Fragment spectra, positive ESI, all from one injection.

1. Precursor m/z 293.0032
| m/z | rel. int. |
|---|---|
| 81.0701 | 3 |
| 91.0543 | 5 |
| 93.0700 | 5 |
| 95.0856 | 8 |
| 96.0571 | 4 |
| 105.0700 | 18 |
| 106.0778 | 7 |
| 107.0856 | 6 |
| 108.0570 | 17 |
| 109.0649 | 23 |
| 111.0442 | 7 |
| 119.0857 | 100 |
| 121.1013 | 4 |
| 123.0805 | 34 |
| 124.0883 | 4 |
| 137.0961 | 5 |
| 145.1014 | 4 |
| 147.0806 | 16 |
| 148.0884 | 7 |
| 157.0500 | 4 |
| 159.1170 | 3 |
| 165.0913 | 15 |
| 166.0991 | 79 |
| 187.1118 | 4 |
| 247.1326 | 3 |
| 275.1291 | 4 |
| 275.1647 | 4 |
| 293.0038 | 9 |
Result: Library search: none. Formula: undetermined. Fragments with one fitting formula: 91.0543 C7H7+. RT 420 s.

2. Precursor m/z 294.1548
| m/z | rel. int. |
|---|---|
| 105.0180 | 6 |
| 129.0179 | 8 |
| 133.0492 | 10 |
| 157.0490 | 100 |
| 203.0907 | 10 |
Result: Likely Triethyl citrate, CCOC(=O)CC(O)(CC(=O)OCC)C(=O)OCC (C12H20O7, [M+NH4]+). Likely class: Carboxylic acids and derivatives. RT 416 s.
Possible structures for C12H20O7 [M+NH4]+ (probability): Triethyl citrate, CCOC(=O)CC(O)(CC(=O)OCC)C(=O)OCC, p=0.88; none of these, p=0.12
Peak formulas, by exact mass: m/z 203.0907 C9H15O5+; m/z 157.0490 C7H9O4+; m/z 133.0492 C5H9O4+; m/z 129.0179 C5H5O4+; m/z 105.0180 C3H5O4+

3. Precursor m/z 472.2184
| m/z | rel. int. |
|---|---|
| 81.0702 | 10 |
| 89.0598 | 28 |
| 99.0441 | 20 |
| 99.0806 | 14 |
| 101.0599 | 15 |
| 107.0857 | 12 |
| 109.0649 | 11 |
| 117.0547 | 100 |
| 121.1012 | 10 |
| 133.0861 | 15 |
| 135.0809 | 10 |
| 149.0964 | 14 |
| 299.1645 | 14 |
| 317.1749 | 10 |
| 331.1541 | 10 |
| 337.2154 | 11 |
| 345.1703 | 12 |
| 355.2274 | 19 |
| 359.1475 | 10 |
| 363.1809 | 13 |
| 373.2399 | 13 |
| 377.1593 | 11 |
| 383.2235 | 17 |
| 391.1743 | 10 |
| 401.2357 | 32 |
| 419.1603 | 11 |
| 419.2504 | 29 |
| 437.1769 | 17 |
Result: Likely formula C22H30O10 ([M+NH4]+, ion C22H34NO10+). RT 405 s.
Peak formulas, by exact mass: m/z 377.1593 C20H25O7+; m/z 363.1809 C20H27O6+; m/z 345.1703 C20H25O5+; m/z 331.1541 C19H23O5+; m/z 317.1749 C19H25O4+; m/z 299.1645 C19H23O3+; m/z 149.0964 C10H13O+; m/z 135.0809 C9H11O+; m/z 133.0861 C6H13O3+; m/z 121.1012 C9H13+; m/z 117.0547 C5H9O3+; m/z 109.0649 C7H9O+; m/z 107.0857 C8H11+; m/z 101.0599 C5H9O2+; m/z 99.0806 C6H11O+; m/z 99.0441 C5H7O2+; m/z 89.0598 C4H9O2+; m/z 81.0702 C6H9+

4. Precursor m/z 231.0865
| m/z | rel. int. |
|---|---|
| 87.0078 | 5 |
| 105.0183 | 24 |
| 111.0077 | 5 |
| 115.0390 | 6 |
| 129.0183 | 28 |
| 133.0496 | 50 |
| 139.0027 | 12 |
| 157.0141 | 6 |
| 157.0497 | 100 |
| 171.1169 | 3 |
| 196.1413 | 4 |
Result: Likely formula C10H14O6 ([M+H]+, ion C10H15O6+). RT 427 s.
Possible structures (probability): 5-ethoxy-3-ethoxycarbonyl-3-hydroxy-5-oxopentanoic acid, CCOC(=O)CC(O)(CC(=O)O)C(=O)OCC as [M+H-H2O]+, p=0.07; CCOC(=O)CC(=O)CC(=O)C(=O)OCC as [M+H]+ (in silico), p=0.06; CCOC(=O)CC(O)(CC(=O)OCC)C(=O)O as [M+H-H2O]+, p=0.05; none of these, p=0.82
Peak formulas, by exact mass: m/z 157.0497 C7H9O4+; m/z 157.0141 C6H5O5+; m/z 133.0496 C5H9O4+; m/z 129.0183 C5H5O4+; m/z 115.0390 C5H7O3+; m/z 111.0077 C5H3O3+; m/z 105.0183 C3H5O4+; m/z 87.0078 C3H3O3+

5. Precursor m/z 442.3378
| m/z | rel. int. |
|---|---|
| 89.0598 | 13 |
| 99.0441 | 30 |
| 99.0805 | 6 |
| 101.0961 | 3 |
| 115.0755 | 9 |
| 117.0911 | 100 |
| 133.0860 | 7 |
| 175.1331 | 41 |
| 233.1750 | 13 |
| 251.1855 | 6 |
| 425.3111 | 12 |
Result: Likely PPG (7), CC(O)COC(C)COC(C)COC(C)COC(C)COC(C)COC(C)CO (C21H44O8, [M+NH4]+). RT 429 s.
Possible structures for C21H44O8 [M+NH4]+ (probability): PPG (7), CC(O)COC(C)COC(C)COC(C)COC(C)COC(C)COC(C)CO, p=0.73; CC(O)COCC(C)OCC(C)OCC(C)OCC(C)OCC(C)OCC(C)O, p=0.04; none of these, p=0.23
Peak formulas, by exact mass: m/z 425.3111 C21H45O8+; m/z 251.1855 C12H27O5+; m/z 233.1750 C12H25O4+; m/z 175.1331 C9H19O3+; m/z 133.0860 C6H13O3+; m/z 117.0911 C6H13O2+; m/z 115.0755 C6H11O2+; m/z 99.0805 C6H11O+; m/z 99.0441 C5H7O2+; m/z 89.0598 C4H9O2+

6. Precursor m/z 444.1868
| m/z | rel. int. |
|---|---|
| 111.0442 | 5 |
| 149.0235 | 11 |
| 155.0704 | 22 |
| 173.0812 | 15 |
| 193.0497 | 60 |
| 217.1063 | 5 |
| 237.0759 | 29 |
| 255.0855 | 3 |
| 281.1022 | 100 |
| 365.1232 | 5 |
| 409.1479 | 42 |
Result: Likely formula C20H26O10 ([M+NH4]+, ion C20H30NO10+). RT 414 s.
Peak formulas, by exact mass: m/z 365.1232 C18H21O8+; m/z 281.1022 C14H17O6+; m/z 237.0759 C12H13O5+; m/z 217.1063 C10H17O5+; m/z 193.0497 C10H9O4+; m/z 173.0812 C8H13O4+; m/z 155.0704 C8H11O3+; m/z 149.0235 C8H5O3+; m/z 111.0442 C6H7O2+

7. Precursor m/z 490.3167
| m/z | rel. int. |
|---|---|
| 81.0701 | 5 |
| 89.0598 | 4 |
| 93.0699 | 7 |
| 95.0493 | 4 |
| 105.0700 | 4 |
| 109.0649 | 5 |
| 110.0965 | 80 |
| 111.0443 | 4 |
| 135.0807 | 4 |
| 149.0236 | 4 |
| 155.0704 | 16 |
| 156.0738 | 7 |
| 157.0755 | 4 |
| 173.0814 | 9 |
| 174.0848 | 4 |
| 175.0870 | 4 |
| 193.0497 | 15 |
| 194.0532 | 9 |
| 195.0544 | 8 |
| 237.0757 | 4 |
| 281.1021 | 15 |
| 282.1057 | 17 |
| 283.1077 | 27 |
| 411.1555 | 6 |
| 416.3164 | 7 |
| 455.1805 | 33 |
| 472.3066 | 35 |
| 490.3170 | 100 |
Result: Composition C28H44NO6+; not identified further. This scan alone may not settle the call. RT 414 s.
Possible structures for C28H43NO6 [M+H]+ (probability): Borrelidin, CC1CC(C)CC(C)C(O)C(C#N)=CC=CCC(C2CCCC2C(=O)O)OC(=O)CC(O)C(C)C1, p=0.13; none of these, p=0.87
Peak formulas, by exact mass: m/z 490.3170 C28H44NO6+ (precursor); m/z 472.3066 C28H42NO5+; m/z 416.3164 C26H42NO3+; m/z 281.1021 C14H17O6+; m/z 237.0757 C12H13O5+; m/z 193.0497 C10H9O4+; m/z 173.0814 C8H13O4+; m/z 155.0704 C8H11O3+; m/z 149.0236 C8H5O3+; m/z 135.0807 C9H11O+; m/z 111.0443 C6H7O2+; m/z 110.0965 C7H12N+; m/z 109.0649 C7H9O+; m/z 105.0700 C8H9+; m/z 95.0493 C6H7O+; m/z 93.0699 C7H9+; m/z 81.0701 C6H9+

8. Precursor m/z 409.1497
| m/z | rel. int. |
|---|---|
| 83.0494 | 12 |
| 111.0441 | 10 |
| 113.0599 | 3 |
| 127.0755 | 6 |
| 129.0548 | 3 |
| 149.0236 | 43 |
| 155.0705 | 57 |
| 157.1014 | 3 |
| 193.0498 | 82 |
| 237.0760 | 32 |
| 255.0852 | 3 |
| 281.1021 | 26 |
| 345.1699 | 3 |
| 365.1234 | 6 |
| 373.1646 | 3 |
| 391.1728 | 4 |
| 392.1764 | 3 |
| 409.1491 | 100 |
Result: [M+H]+ of C20H24O9; a weak lead is O=C1CCCCC(=O)OCCOC(=O)c2ccccc2C(=O)OCCOCCO1 or something close to it. RT 404 s.
Possible structures for C20H24O9 [M+H]+ (probability): O=C1CCCCC(=O)OCCOC(=O)c2ccccc2C(=O)OCCOCCO1, p=0.09; O=C1CCCCC(=O)OCCOC(=O)c2cccc(c2)C(=O)OCCOCCO1, p=0.09; none of these, p=0.82
Peak formulas, by exact mass: m/z 409.1491 C20H25O9+ (precursor); m/z 365.1234 C18H21O8+; m/z 281.1021 C14H17O6+; m/z 237.0760 C12H13O5+; m/z 193.0498 C10H9O4+; m/z 155.0705 C8H11O3+; m/z 149.0236 C8H5O3+; m/z 127.0755 C7H11O2+; m/z 111.0441 C6H7O2+; m/z 83.0494 C5H7O+

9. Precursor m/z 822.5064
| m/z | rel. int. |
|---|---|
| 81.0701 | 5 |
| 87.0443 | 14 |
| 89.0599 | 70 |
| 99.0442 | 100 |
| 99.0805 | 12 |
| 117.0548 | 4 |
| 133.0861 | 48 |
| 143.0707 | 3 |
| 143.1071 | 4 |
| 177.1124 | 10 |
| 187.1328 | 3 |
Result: Likely formula C37H72O18 ([M+NH4]+, ion C37H76NO18+). RT 433 s.
Peak formulas, by exact mass: m/z 177.1124 C8H17O4+; m/z 133.0861 C6H13O3+; m/z 117.0548 C5H9O3+; m/z 99.0805 C6H11O+; m/z 99.0442 C5H7O2+; m/z 89.0599 C4H9O2+; m/z 87.0443 C4H7O2+; m/z 81.0701 C6H9+

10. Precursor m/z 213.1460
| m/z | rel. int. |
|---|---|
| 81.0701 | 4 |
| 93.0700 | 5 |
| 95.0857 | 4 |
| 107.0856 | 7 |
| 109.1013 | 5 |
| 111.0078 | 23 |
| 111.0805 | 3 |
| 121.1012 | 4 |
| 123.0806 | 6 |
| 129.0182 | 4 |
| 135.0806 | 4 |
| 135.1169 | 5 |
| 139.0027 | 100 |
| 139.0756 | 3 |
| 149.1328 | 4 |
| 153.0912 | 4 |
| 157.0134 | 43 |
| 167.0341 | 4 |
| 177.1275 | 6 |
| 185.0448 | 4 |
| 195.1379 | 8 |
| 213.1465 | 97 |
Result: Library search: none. Formula: undetermined. RT 425 s.

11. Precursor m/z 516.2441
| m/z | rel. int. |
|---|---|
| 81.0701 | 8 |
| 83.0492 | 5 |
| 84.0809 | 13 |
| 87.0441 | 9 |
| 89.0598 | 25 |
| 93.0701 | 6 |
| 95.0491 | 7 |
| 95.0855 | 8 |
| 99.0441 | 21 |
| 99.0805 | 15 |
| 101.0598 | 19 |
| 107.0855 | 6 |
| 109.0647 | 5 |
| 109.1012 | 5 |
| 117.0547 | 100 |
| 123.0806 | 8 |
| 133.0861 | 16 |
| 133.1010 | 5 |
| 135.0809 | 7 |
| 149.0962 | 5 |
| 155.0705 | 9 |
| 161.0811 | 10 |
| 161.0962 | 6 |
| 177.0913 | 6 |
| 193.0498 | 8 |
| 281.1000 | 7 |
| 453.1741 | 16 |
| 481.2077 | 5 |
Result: Likely formula C24H34O11 ([M+NH4]+, ion C24H38NO11+). RT 412 s.
Peak formulas, by exact mass: m/z 481.2077 C24H33O10+; m/z 193.0498 C10H9O4+; m/z 177.0913 C11H13O2+; m/z 161.0962 C11H13O+; m/z 161.0811 C7H13O4+; m/z 155.0705 C8H11O3+; m/z 149.0962 C10H13O+; m/z 135.0809 C9H11O+; m/z 133.1010 C10H13+; m/z 133.0861 C6H13O3+; m/z 123.0806 C8H11O+; m/z 117.0547 C5H9O3+; m/z 109.1012 C8H13+; m/z 109.0647 C7H9O+; m/z 107.0855 C8H11+; m/z 101.0598 C5H9O2+; m/z 99.0805 C6H11O+; m/z 99.0441 C5H7O2+; m/z 95.0855 C7H11+; m/z 95.0491 C6H7O+; m/z 93.0701 C7H9+; m/z 89.0598 C4H9O2+; m/z 87.0441 C4H7O2+; m/z 83.0492 C5H7O+; m/z 81.0701 C6H9+

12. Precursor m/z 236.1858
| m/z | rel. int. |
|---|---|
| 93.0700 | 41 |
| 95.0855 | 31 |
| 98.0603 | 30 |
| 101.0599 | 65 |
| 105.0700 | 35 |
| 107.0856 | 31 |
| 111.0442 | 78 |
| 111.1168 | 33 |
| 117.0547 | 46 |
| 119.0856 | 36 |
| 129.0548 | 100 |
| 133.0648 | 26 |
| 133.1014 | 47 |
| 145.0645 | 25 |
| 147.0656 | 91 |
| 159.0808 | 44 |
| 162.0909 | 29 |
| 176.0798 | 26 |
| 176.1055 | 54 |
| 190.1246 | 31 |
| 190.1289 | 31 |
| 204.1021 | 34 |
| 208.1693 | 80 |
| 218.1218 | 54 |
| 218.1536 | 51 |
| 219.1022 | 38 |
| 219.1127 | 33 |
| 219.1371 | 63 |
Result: Composition C11H26NO4+; not identified further. This scan alone may not settle the call. RT 427 s.

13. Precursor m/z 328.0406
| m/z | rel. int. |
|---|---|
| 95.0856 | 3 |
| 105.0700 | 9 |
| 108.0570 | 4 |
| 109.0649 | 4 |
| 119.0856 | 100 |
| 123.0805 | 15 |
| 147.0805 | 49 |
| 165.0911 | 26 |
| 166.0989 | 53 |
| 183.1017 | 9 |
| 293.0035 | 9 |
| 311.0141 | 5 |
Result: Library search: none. Ranked ion formulas (unconfirmed): C14H15ClNO4S+ (100% of fragment height). Fragments with one fitting formula: 123.0805 C8H11O+, 119.0856 C9H11+, 105.0700 C8H9+. RT 424 s.

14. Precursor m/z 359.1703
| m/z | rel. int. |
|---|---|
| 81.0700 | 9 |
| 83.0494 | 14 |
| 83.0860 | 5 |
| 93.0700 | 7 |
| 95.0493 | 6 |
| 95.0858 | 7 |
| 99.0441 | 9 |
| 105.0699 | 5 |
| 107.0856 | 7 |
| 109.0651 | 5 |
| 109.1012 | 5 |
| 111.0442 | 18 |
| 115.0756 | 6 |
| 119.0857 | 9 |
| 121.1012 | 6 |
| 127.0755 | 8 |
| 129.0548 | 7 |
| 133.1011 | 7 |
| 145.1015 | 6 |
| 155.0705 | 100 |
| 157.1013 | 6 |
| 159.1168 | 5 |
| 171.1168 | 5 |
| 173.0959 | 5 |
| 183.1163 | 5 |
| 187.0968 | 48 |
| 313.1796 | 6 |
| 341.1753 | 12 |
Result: Tentative composition C17H27O8+. RT 425 s.
Peak formulas, by exact mass: m/z 187.0968 C9H15O4+; m/z 183.1163 C14H15+; m/z 173.0959 C12H13O+; m/z 171.1168 C13H15+; m/z 159.1168 C12H15+; m/z 157.1013 C12H13+; m/z 155.0705 C8H11O3+; m/z 145.1015 C11H13+; m/z 133.1011 C10H13+; m/z 129.0548 C6H9O3+; m/z 127.0755 C7H11O2+; m/z 121.1012 C9H13+; m/z 119.0857 C9H11+; m/z 115.0756 C6H11O2+; m/z 111.0442 C6H7O2+; m/z 109.1012 C8H13+; m/z 109.0651 C7H9O+; m/z 107.0856 C8H11+; m/z 105.0699 C8H9+; m/z 99.0441 C5H7O2+; m/z 95.0858 C7H11+; m/z 95.0493 C6H7O+; m/z 93.0700 C7H9+; m/z 83.0860 C6H11+; m/z 83.0494 C5H7O+; m/z 81.0700 C6H9+

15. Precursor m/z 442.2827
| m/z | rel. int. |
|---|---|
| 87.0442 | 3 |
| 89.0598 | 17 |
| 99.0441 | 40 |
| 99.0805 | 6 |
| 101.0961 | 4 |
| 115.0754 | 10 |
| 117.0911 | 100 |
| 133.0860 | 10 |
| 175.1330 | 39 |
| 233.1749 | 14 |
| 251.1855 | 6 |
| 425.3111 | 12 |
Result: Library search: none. Formula: undetermined. Fragments with one fitting formula: 133.0860 C6H13O3+, 117.0911 C6H13O2+, 115.0754 C6H11O2+, 99.0805 C6H11O+, 99.0441 C5H7O2+, 89.0598 C4H9O2+. RT 431 s.

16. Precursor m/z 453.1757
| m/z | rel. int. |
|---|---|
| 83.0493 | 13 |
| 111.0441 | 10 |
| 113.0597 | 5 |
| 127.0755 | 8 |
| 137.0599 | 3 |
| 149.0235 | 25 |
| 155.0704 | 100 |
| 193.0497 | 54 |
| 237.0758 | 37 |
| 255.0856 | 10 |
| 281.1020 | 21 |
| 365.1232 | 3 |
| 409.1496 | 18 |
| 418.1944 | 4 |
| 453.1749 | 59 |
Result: Tentative composition C22H29O10+. Likely class: Carboxylic acids and derivatives. RT 413 s.
Peak formulas, by exact mass: m/z 453.1749 C22H29O10+ (precursor); m/z 409.1496 C20H25O9+; m/z 281.1020 C14H17O6+; m/z 255.0856 C12H15O6+; m/z 237.0758 C12H13O5+; m/z 193.0497 C10H9O4+; m/z 155.0704 C8H11O3+; m/z 149.0235 C8H5O3+; m/z 127.0755 C7H11O2+; m/z 113.0597 C6H9O2+; m/z 111.0441 C6H7O2+; m/z 83.0493 C5H7O+

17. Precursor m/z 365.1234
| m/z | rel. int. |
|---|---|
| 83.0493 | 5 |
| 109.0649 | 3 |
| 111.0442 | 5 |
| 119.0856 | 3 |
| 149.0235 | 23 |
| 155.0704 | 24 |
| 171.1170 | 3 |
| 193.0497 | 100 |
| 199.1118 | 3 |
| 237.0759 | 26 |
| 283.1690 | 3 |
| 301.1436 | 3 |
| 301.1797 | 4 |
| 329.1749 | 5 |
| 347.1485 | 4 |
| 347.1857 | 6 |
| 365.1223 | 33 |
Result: [M+H]+ of C18H20O8; a weak lead is O=C1CCCCC(=O)OCCOC(=O)c2cccc(c2)C(=O)OCCO1 or something close to it. RT 403 s.
Possible structures for C18H20O8 [M+H]+ (probability): O=C1CCCCC(=O)OCCOC(=O)c2cccc(c2)C(=O)OCCO1, p=0.28; O=C1CCCCC(=O)OCCOC(=O)c2ccccc2C(=O)OCCO1 (in silico), p=0.04; none of these, p=0.68
Peak formulas, by exact mass: m/z 365.1223 C18H21O8+ (precursor); m/z 237.0759 C12H13O5+; m/z 193.0497 C10H9O4+; m/z 155.0704 C8H11O3+; m/z 149.0235 C8H5O3+; m/z 111.0442 C6H7O2+; m/z 83.0493 C5H7O+

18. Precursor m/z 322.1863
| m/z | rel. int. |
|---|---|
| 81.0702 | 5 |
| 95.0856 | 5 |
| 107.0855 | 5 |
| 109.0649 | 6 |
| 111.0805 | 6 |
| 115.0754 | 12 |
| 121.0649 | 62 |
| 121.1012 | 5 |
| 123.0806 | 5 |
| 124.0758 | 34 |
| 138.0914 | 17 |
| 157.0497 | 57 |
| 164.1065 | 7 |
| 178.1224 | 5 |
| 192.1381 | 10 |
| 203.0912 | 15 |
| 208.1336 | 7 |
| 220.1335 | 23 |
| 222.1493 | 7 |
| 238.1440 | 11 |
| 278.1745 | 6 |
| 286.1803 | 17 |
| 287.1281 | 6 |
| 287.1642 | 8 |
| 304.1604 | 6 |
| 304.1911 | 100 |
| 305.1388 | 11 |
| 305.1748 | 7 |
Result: Composition C14H28NO7+; not identified further. This scan alone may not settle the call. RT 429 s.
Peak formulas, by exact mass: m/z 238.1440 C13H20NO3+; m/z 222.1493 C13H20NO2+; m/z 220.1335 C13H18NO2+; m/z 208.1336 C12H18NO2+; m/z 203.0912 C9H15O5+; m/z 192.1381 C12H18NO+; m/z 178.1224 C11H16NO+; m/z 164.1065 C10H14NO+; m/z 157.0497 C7H9O4+; m/z 123.0806 C8H11O+; m/z 121.1012 C9H13+; m/z 121.0649 C8H9O+; m/z 115.0754 C6H11O2+; m/z 111.0805 C7H11O+; m/z 109.0649 C7H9O+; m/z 107.0855 C8H11+; m/z 95.0856 C7H11+; m/z 81.0702 C6H9+

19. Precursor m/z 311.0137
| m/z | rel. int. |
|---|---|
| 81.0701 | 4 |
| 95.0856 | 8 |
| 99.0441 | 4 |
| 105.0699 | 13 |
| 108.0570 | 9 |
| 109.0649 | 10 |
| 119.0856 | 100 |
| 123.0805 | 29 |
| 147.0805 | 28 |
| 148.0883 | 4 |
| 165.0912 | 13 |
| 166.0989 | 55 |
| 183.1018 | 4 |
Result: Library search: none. Formula: undetermined. Fragments with one fitting formula: 109.0649 C7H9O+, 105.0699 C8H9+, 95.0856 C7H11+. RT 419 s.

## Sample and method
Source given for the study: environmental samples
Mass spectrometer: Q Exactive
Study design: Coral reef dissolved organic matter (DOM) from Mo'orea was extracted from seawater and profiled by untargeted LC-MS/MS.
Setting: coral reef, Mo'orea
Material: seawater DOM (PPL extract)
Method: Q Exactive LC-MS/MS, PPL extract
Project: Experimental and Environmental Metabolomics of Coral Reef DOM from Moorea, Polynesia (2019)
